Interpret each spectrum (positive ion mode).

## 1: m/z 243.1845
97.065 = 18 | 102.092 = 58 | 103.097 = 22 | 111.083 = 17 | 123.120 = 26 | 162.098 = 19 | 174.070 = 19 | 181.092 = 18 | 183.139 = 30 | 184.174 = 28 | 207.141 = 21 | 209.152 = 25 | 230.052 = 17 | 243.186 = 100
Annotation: Fragments with one fitting formula: 123.120 C9H15+. Retention time: 119 s.

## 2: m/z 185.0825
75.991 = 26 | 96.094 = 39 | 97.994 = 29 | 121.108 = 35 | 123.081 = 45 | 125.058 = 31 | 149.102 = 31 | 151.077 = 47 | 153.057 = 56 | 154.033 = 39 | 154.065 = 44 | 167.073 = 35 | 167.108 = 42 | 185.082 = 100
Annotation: The ion is C9H13O4+. Retention time: 118 s.

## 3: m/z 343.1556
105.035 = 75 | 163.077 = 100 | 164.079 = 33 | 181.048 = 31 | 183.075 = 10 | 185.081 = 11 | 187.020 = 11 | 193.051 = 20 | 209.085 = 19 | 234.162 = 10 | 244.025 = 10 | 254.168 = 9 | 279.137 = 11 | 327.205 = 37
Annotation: [M+H]+ of C20H22O5; probably Di(propylene glycol) dibenzoate, CC(COCC(C)OC(=O)c1ccccc1)OC(=O)c1ccccc1 or a near isomer. Likely class: Benzene and substituted derivatives. Confidence 0.74. Retention time: 120 s.
Annotated peaks: 105.035 C7H5O+; 163.077 C10H11O2+ loss of C10H12O3; 185.081 C9H13O4+ loss of C11H10O; 193.051 C10H9O4+ loss of C10H14O; 279.137 C19H19O2+ loss of CH2O2 + H2O
Ranked candidates for C20H22O5 [M+H]+: Di(propylene glycol) dibenzoate, CC(COCC(C)OC(=O)c1ccccc1)OC(=O)c1ccccc1 0.43; 3-(3-benzoyloxypropoxy)propyl benzoate, O=C(OCCCOCCCOC(=O)c1ccccc1)c1ccccc1 0.10; 2-(2-benzoyloxypropoxy)propyl benzoate, CC(COC(=O)c1ccccc1)OCC(C)OC(=O)c1ccccc1 0.09; not listed 0.38

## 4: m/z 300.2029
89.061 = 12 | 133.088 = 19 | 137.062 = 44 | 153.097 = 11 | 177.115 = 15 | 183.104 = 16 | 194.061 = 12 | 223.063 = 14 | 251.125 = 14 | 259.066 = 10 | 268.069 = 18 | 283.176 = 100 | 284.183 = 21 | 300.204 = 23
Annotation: Likely Hexaethylene glycol, OCCOCCOCCOCCOCCOCCO (C12H26O7, [M+NH4]+). A better scan would help confirm this. Confidence 0.84. Retention time: 120 s.
Annotated peaks: 89.061 C4H9O2+; 133.088 C6H13O3+ loss of C6H17NO4; 137.062 C8H9O2+ loss of C4H21NO5; 183.104 C10H15O3+ loss of C2H15NO4; 283.176 C12H27O7+ loss of NH3; 300.204 precursor
Ranked candidates for C12H26O7 [M+NH4]+: Hexaethylene glycol, OCCOCCOCCOCCOCCOCCO 0.84; not listed 0.16

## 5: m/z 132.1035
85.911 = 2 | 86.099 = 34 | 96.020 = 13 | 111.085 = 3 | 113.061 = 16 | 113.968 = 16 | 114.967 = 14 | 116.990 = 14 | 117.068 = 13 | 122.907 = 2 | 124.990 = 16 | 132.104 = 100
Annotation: Tentative composition C6H14NO2+. Retention time: 123 s.

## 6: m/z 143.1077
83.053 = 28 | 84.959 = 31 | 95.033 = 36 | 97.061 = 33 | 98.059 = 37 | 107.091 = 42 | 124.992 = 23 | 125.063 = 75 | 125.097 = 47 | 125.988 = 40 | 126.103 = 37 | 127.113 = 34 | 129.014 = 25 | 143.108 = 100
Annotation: Likely formula C8H14O2 ([M+H]+, ion C8H15O2+). Much of the strong signal is not assigned to this ion. Retention time: 109 s.

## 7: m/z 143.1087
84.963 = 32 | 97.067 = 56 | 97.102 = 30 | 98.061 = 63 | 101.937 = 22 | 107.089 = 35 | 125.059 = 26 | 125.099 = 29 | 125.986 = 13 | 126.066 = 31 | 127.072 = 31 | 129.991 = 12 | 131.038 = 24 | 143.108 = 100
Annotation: Tentative composition C8H15O2+. Retention time: 110 s.

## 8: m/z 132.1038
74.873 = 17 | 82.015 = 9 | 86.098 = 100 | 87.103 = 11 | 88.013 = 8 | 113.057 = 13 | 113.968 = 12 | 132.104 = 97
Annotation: Tentatively Leucine, CC(C)CC(N)C(=O)O or a related isomer (C6H13NO2, [M+H]+). A better scan would help confirm this. Confidence 0.56. Retention time: 120 s.
Annotated peaks: 86.098 C5H12N+ loss of CH2O2; 132.104 precursor
Ranked candidates for C6H13NO2 [M+H]+: Leucine, CC(C)CC(N)C(=O)O 0.56; Isoleucine, CCC(C)C(N)C(=O)O 0.06; not listed 0.38

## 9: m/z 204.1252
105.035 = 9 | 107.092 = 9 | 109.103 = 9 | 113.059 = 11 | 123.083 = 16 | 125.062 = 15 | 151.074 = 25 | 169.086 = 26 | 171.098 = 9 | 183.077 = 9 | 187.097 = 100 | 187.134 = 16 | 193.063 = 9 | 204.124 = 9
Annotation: Tentative composition C9H18NO4+. Confidence 0.81. Retention time: 125 s.
Annotated peaks: 105.035 C7H5O+ loss of C2H13NO3; 109.103 C8H13+ loss of CH5NO4; 113.059 C6H9O2+ loss of C3H9NO2; 123.083 C8H11O+ loss of CH7NO3; 125.062 C7H9O2+ loss of C2H9NO2; 169.086 C9H13O3+ loss of H2O + NH3; 187.097 C9H15O4+ loss of NH3; 204.124 precursor

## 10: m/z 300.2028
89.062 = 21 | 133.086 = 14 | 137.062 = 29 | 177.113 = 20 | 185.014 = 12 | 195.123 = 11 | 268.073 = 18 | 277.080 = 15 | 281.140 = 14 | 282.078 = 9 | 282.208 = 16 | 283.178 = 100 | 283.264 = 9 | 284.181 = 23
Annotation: Likely Hexaethylene glycol, OCCOCCOCCOCCOCCOCCO (C12H26O7, [M+NH4]+). Likely class: Organooxygen compounds. A better scan would help confirm this. Confidence 0.86. Retention time: 121 s.
Annotated peaks: 89.062 C4H9O2+; 133.086 C6H13O3+ loss of C6H17NO4; 137.062 C8H9O2+ loss of C4H21NO5; 195.123 C8H19O5+ loss of C4H11NO2; 283.178 C12H27O7+ loss of NH3
Ranked candidates for C12H26O7 [M+NH4]+: Hexaethylene glycol, OCCOCCOCCOCCOCCOCCO 0.86; not listed 0.14

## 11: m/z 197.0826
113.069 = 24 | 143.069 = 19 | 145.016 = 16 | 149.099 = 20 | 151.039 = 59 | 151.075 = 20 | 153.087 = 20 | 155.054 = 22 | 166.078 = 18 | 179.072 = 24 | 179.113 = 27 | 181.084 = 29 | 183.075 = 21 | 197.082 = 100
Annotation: Tentative composition C10H13O4+. Retention time: 123 s.

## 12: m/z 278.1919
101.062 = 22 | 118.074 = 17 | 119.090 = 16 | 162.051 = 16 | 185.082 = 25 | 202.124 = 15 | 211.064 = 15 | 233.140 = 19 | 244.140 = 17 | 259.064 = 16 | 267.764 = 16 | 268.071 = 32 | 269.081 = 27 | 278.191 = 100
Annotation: Tentative composition C20H24N+. A better scan would help confirm this. Much of the strong signal is not assigned to this ion. Retention time: 109 s.

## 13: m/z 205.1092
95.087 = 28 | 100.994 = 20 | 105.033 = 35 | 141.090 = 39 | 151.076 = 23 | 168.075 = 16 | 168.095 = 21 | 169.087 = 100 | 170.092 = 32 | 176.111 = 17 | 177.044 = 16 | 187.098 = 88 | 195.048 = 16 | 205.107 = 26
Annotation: Tentative composition C9H17O5+. Retention time: 111 s.

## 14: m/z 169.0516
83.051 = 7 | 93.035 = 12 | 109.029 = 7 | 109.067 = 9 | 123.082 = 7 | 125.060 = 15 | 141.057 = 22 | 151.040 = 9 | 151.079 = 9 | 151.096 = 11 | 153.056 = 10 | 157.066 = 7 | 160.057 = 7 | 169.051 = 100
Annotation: Losses from the precursor: H2O to 151.040, CO to 141.057, C3H2O3 to 83.051. Candidate ion formulas, none certain: C8H9O4+ (46% of fragment height). If right, neutral C8H8O4, [M+H]+. If C8H9O4+: assigned ions: 151.040 C8H7O3+, 141.057 C7H9O3+, 125.060 C7H9O2+, 109.029 C6H5O2+, 93.035 C6H5O+, 83.051 C5H7O+. Retention time: 112 s.

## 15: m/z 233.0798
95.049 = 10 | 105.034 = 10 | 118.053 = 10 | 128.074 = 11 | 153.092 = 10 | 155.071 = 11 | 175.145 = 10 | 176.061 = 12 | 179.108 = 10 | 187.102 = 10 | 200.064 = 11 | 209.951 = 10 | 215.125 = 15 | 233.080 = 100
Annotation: Tentative composition C11H14NaO4+. This ion alone may not settle the call. Retention time: 120 s.

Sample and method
Sample origin: Homo sapiens
Mass spectrometer: maXis
Preparation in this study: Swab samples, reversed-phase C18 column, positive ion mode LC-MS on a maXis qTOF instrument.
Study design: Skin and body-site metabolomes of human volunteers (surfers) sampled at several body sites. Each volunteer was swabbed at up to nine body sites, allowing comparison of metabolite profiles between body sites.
Sample metadata: material: skin swab, head; method: C18 column, positive mode, maXis
Dataset: Surferbiome Morocco
